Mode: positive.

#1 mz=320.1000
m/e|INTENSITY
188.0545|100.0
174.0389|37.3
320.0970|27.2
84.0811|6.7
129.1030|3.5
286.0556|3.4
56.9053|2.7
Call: By mass alone: 84.0811 C5H10N+. Retention 0.4 min.

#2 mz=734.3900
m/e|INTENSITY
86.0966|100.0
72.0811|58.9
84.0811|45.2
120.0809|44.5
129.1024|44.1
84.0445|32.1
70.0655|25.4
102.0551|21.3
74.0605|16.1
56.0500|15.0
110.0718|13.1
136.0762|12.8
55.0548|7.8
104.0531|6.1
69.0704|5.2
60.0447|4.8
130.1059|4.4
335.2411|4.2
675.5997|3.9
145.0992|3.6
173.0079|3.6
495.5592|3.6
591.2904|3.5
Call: By mass alone: 136.0762 C8H10NO+, 129.1024 C6H13N2O+, 120.0809 C8H10N+, 102.0551 C4H8NO2+, 86.0966 C5H12N+, 84.0811 C5H10N+, 84.0445 C4H6NO+, 74.0605 C3H8NO+, 72.0811 C4H10N+, 70.0655 C4H8N+, 69.0704 C5H9+, 56.0500 C3H6N+, 55.0548 C4H7+. Candidate ion formulas, none certain: C34H60N3O12S+ 0.22. Retention 4.3 min.

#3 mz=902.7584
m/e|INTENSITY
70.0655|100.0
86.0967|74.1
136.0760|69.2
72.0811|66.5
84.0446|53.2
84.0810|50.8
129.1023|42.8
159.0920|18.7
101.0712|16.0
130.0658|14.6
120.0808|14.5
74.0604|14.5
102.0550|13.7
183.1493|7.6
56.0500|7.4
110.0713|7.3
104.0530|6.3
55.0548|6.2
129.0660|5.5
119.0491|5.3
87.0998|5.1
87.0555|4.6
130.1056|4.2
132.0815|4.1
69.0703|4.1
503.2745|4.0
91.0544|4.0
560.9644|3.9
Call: By mass alone: 159.0920 C10H11N2+, 136.0760 C8H10NO+, 130.0658 C9H8N+, 129.0660 C5H9N2O2+, 120.0808 C8H10N+, 110.0713 C5H8N3+, 102.0550 C4H8NO2+, 101.0712 C4H9N2O+, 86.0967 C5H12N+, 84.0810 C5H10N+, 84.0446 C4H6NO+, 74.0604 C3H8NO+, 72.0811 C4H10N+, 70.0655 C4H8N+, 56.0500 C3H6N+, 55.0548 C4H7+. Retention 4.1 min.

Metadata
Species: Mus musculus
Mass spectrometer: Q Exactive
Preparation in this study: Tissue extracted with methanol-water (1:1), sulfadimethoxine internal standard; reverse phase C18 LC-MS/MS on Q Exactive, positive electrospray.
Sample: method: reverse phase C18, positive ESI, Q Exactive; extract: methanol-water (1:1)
Title: ABX 3D Mouse Plates 1-16
Keywords: 3DMouse
MassIVE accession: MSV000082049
